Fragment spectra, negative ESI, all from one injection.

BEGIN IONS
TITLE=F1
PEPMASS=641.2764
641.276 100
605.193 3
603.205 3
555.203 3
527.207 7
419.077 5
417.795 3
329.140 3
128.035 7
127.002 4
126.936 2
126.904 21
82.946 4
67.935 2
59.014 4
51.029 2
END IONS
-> Small ions: 128.035 C5H6NO3-, 59.014 C2H3O2-. CE 27.5.

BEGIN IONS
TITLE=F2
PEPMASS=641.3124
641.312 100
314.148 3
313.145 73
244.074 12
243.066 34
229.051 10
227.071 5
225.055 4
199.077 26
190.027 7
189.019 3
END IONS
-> Tentative formulas, best first: C39H45O8- (94% of fragment height). Top candidate: [M-H]- of C39H46O8. If C39H45O8-: main product ions: 313.145 C19H21O4-, 243.066 C14H11O4-, 229.051 C13H9O4-, 227.071 C14H11O3-, 225.055 C14H9O3-, 199.077 C13H11O2-. CE 27.5.

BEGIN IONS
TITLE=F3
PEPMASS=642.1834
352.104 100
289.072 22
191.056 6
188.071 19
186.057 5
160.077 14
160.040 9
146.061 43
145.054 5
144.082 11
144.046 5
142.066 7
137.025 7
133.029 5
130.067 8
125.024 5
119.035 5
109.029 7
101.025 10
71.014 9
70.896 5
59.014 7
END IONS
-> Tentative formulas, best first: C31H32NO14- (97% of fragment height). Top candidate: [M-H]- of C31H33NO14. If C31H32NO14-: fragment formulas: 352.104 C16H18NO8-, 289.072 C15H13O6-, 191.056 C7H11O6-, 188.071 C11H10NO2-, 186.057 C11H8NO2-, 160.077 C10H10NO-, 160.040 C9H6NO2-, 146.061 C9H8NO-, 144.082 C10H10N-, 144.046 C9H6NO-, 142.066 C10H8N-, 137.025 C7H5O3-, 133.029 C8H5O2-, 130.067 C9H8N-, 125.024 C6H5O3-, 119.035 C4H7O4-, 109.029 C6H5O2-, 101.025 C4H5O3-, 71.014 C3H3O2-, 59.014 C2H3O2-. CE 27.5.

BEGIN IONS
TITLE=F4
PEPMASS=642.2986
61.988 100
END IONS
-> Tentative formulas, best first: C27H48NO16- (93% of fragment height). CE 27.5.

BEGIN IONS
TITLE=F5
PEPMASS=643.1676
289.072 100 C15H13O6-
245.082 19 C14H13O4-
221.083 4 C12H13O4-
205.051 8 C11H9O4-
203.071 14 C12H11O3-
188.048 4
187.040 5 C11H7O3-
179.035 8 C9H7O4-
165.019 4 C8H5O4-
164.012 4
161.061 6 C10H9O2-
151.040 9 C8H7O3-
149.025 4 C8H5O3-
137.025 11 C7H5O3-
125.025 19 C6H5O3-
123.045 21 C7H7O2-
109.030 28 C6H5O2-
97.029 7 C5H5O2-
END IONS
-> Best ion formula, uncertain: C31H31O15-. Confidence 0.61. CE 27.5.

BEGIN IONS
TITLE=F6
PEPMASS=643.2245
481.186 5 C27H29O8-
259.098 100 C15H15O4-
244.074 46 C14H12O4-•
243.066 6 C14H11O4-
229.050 4 C13H9O4-
227.072 8 C14H11O3-
201.020 27
189.019 21
137.024 5 C7H5O3-
61.988 9
59.014 5 C2H3O2-
END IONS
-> Best ion formula, uncertain: C29H39O16-. Confidence 0.87. CE 27.5.

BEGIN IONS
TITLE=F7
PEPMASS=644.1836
368.099 78 C16H18NO9-
350.089 17 C16H16NO8-
308.077 7 C14H14NO7-
230.046 5 C12H8NO4-
204.067 27 C11H10NO3-
186.056 11 C11H8NO2-
176.072 20 C10H10NO2-
162.056 7 C9H8NO2-
160.040 5 C9H6NO2-
158.061 32 C10H8NO-
146.025 35
144.046 100 C9H6NO-
142.066 5 C10H8N-
134.061 5 C8H8NO-
130.066 11 C9H8N-
118.030 8 C7H4NO-
116.051 8 C8H6N-
87.009 4 C3H3O3-
59.014 12 C2H3O2-
END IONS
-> Best ion formula, uncertain: C27H34NO17-. Confidence 0.51. CE 27.5.

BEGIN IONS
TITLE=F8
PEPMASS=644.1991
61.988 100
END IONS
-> Tentative formulas, best first: C31H34NO14- (100% of fragment height). CE 27.5.

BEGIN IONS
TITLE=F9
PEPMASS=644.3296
601.324 13 C30H49O12- loss of HNCO
341.146 5 C13H25O10-
341.108 59 C12H21O11-
323.099 33 C12H19O10-
319.229 5 C20H31O3-
291.233 5 C19H31O2-
278.220 7
277.218 100 C18H29O2-
179.056 25 C6H11O6-
161.046 12 C6H9O5-
143.035 10 C6H7O4-
119.035 26 C4H7O4-
113.025 28 C5H5O3-
101.024 29 C4H5O3-
95.014 4 C5H3O2-
89.024 55 C3H5O3-
87.009 11 C3H3O3-
85.030 11 C4H5O2-
83.014 5 C4H3O2-
71.014 47 C3H3O2-
59.014 68 C2H3O2-
END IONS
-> Best ion formula, uncertain: C31H50NO13-. Confidence 0.82. CE 27.5.

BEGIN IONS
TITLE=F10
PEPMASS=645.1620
645.163 14 precursor
613.134 12 C33H25O12- loss of CH4O
503.099 55 C27H19O10-
451.104 68 C24H19O9-
425.089 15 C22H17O9-
393.062 90 C21H13O8-
341.067 100 C18H13O7-
273.041 12 C14H9O6-
269.010 17
243.030 17 C13H7O5-
242.022 29
223.061 71 C11H11O5-
217.015 26
208.037 28 C10H8O5-•
193.015 14 C9H5O5-
189.020 30
177.020 19 C9H5O4-
151.040 19 C8H7O3-
149.025 17 C8H5O3-
123.045 15 C7H7O2-
109.030 44 C6H5O2-
61.988 24
END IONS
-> Best ion formula, uncertain: C34H29O13-. Confidence 0.77. CE 27.5.

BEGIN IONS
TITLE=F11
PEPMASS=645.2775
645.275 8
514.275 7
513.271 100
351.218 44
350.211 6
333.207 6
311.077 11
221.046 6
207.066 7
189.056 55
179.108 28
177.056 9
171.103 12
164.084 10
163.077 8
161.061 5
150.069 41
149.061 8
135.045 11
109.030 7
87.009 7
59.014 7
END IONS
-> Tentative formulas, best first: C30H45O15- (97% of fragment height). Top candidate: [M-H]- of C30H46O15. If C30H45O15-: peaks explained: 513.271 C26H41O10-, 351.218 C20H31O5-, 333.207 C20H29O4-, 311.077 C14H15O8-, 221.046 C11H9O5-, 207.066 C11H11O4-, 189.056 C11H9O3-, 179.108 C11H15O2-, 177.056 C10H9O3-, 171.103 C9H15O3-, 163.077 C10H11O2-, 161.061 C10H9O2-, 149.061 C9H9O2-, 135.045 C8H7O2-, 109.030 C6H5O2-, 87.009 C3H3O3-, 59.014 C2H3O2-. CE 27.5.

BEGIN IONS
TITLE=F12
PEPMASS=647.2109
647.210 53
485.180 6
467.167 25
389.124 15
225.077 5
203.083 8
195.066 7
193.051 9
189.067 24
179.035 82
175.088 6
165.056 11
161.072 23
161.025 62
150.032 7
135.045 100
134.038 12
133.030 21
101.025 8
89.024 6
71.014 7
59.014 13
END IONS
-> Small ions: 101.025 C4H5O3-, 89.024 C3H5O3-, 71.014 C3H3O2-, 59.014 C2H3O2-. Tentative formulas, best first: C30H35N2O14- (100% of fragment height). CE 27.5.

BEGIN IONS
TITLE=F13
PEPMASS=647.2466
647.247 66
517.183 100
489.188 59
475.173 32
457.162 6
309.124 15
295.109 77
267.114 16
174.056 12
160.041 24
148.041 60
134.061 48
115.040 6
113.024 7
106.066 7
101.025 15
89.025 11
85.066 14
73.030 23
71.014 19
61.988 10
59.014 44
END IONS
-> Small ions: 115.040 C5H7O3-, 113.024 C5H5O3-, 106.066 C7H8N-, 101.025 C4H5O3-, 89.025 C3H5O3-, 85.066 C5H9O-, 73.030 C3H5O2-, 71.014 C3H3O2-, 59.014 C2H3O2-. Tentative formulas, best first: C31H39N2O13- (100% of fragment height). CE 27.5.

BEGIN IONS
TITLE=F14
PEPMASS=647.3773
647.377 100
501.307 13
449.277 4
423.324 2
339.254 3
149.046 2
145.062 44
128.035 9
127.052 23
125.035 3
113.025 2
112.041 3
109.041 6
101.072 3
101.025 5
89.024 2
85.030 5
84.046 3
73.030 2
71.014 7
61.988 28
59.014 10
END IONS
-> Small ions: 145.062 C5H9N2O3-, 128.035 C5H6NO3-, 127.052 C5H7N2O2-, 125.035 C5H5N2O2-, 113.025 C5H5O3-, 112.041 C5H6NO2-, 109.041 C5H5N2O-, 101.072 C4H9N2O-, 101.025 C4H5O3-, 89.024 C3H5O3-, 85.030 C4H5O2-, 84.046 C4H6NO-, 71.014 C3H3O2-, 59.014 C2H3O2-. Tentative formulas, best first: C31H55N2O12- (100% of fragment height). CE 27.5.

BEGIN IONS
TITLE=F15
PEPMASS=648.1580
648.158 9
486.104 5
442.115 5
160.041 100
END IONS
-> Tentative formulas, best first: C29H30NO16- (94% of fragment height). Top candidate: [M-H]- of C29H31NO16. If C29H30NO16-: fragment formulas: 486.104 C23H20NO11-, 442.115 C22H20NO9-, 160.041 C9H6NO2-. CE 27.5.

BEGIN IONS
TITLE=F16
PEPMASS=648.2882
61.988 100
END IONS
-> Tentative formulas, best first: C29H46NO15- (100% of fragment height). CE 27.5.

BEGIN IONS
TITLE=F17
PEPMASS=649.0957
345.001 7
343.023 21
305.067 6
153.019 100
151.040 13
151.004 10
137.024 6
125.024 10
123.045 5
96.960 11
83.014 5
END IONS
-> Small ions: 125.024 C6H5O3-, 123.045 C7H7O2-, 83.014 C4H3O2-. CE 27.5.

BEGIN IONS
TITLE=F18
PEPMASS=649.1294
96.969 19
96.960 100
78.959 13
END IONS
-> Likely inorganic or metal-containing ion. Confidence 0.80. CE 27.5.

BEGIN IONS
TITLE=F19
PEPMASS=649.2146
451.105 6
415.138 5
391.140 100 C20H23O8-
385.130 5 C21H21O7-
367.119 10 C21H19O6-
343.119 51 C19H19O6-
341.066 6 C18H13O7-
311.092 7 C18H15O5-
195.067 27 C10H11O4-
181.051 7 C9H9O4-
165.056 33 C9H9O3-
164.048 7
161.025 7 C9H5O3-
151.040 10 C8H7O3-
150.032 38 C8H6O3-•
149.025 21 C8H5O3-
136.054 9
135.046 6 C8H7O2-
123.045 5 C7H7O2-
109.030 7 C6H5O2-
61.988 8
59.014 7 C2H3O2-
END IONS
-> Best ion formula, uncertain: C31H37O15-. Confidence 0.63. CE 27.5.

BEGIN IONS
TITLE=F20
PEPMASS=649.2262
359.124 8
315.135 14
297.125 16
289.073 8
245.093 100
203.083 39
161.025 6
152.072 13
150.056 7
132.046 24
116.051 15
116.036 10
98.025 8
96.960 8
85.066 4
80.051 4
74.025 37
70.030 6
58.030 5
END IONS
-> Small ions: 152.072 C8H10NO2-, 116.051 C8H6N-, 116.036 C4H6NO3-, 98.025 C4H4NO2-, 74.025 C2H4NO2-, 70.030 C3H4NO-. Tentative formulas, best first: C27H41N2O14S- (100% of fragment height). CE 27.5.

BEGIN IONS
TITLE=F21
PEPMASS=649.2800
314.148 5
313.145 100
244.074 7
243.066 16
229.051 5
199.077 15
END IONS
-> Tentative formulas, best first: C40H41O8- (93% of fragment height). Top candidate: [M-H]- of C40H42O8. If C40H41O8-: fragments: 313.145 C19H21O4-, 243.066 C14H11O4-, 229.051 C13H9O4-, 199.077 C13H11O2-. CE 27.5.

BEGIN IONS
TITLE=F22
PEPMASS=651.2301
357.136 6 C20H21O6-
300.028 5
293.088 62 C11H17O9-
233.067 50 C9H13O7-
191.056 14 C7H11O6-
151.040 26 C8H7O3-
149.046 20 C5H9O5-
136.017 29 C7H4O3-•
131.035 14 C5H7O4-
125.025 55 C6H5O3-
115.040 9 C5H7O3-
113.024 8 C5H5O3-
101.025 16 C4H5O3-
99.009 17 C4H3O3-
97.030 14 C5H5O2-
89.025 100 C3H5O3-
85.030 10 C4H5O2-
83.014 5 C4H3O2-
73.030 12 C3H5O2-
71.014 75 C3H3O2-
69.035 10 C4H5O-
59.014 88 C2H3O2-
END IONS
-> Tentatively COc1cc(C2OCC3C(c4ccc(OC5OC(COC6OCC(O)(CO)C6O)C(O)C(O)C5O)c(OC)c4)OCC23)ccc1O or a related isomer (C31H40O15, [M-H]-). Confidence 0.56. CE 27.5.
Possible structures for C31H40O15 [M-H]- (probability): COc1cc(C2OCC3C(c4ccc(OC5OC(COC6OCC(O)(CO)C6O)C(O)C(O)C5O)c(OC)c4)OCC23)ccc1O, p=56%; something else, p=44%

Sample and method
Species named by the depositors: Clematis chinensis
Acquired on: Q Exactive
Study: Reference metabolome of Clematis chinensis, several tissues, redundant spectra removed
